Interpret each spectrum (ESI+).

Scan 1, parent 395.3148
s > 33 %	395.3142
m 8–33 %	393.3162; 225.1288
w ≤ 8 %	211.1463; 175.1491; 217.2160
Tentative composition C24H43O4+. This scan alone may not settle the call. RT 8.2 min.

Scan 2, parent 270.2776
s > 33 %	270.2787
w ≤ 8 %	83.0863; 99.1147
Ion formula C17H36NO+; adduct and structure open. This scan alone may not settle the call. RT 8.1 min.
Peak formulas, by exact mass: 270.2787 C17H36NO+ (precursor); 83.0863 C6H11+

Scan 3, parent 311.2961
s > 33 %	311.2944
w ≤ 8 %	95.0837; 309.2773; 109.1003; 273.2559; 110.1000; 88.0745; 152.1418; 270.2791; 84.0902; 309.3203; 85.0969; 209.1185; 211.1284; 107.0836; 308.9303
Ion formula C20H39O2+; adduct and structure open. This scan alone may not settle the call. RT 8.1 min.

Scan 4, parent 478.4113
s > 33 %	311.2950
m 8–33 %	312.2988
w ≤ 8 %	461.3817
Ion formula C26H56NO6+; adduct and structure open. Much of the strong signal is not assigned to this ion. RT 8.2 min.

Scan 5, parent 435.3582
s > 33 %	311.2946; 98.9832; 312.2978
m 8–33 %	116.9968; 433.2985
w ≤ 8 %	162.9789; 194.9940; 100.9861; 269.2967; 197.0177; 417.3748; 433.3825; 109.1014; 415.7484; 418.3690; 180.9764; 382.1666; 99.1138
Ion formula C24H52O4P+; adduct and structure open. This scan alone may not settle the call. RT 8.2 min.

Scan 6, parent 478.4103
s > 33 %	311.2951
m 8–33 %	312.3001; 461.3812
Ion formula C26H56NO6+; adduct and structure open. Much of the strong signal is not assigned to this ion. RT 8.2 min.

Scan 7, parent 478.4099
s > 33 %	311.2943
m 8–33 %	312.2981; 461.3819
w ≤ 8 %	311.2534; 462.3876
Ion formula C26H56NO6+; adduct and structure open. Much of the strong signal is not assigned to this ion. RT 8.1 min.

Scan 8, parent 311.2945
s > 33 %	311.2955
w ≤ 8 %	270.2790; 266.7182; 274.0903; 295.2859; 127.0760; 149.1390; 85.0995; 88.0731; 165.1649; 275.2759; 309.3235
Ion formula C20H39O2+; adduct and structure open. This scan alone may not settle the call. RT 8.1 min.

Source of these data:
Sample origin: Homo sapiens
Instrument: maXis impact HD
This injection: method: reverse-phase C18 LC-MS, maXis Impact HD qTOF; extract: 90% ethanol-water; material: stool (fecal swab)
Study: American Gut Phase 1 - Metabolomics
Tags: human, stool, fecal, metabolome
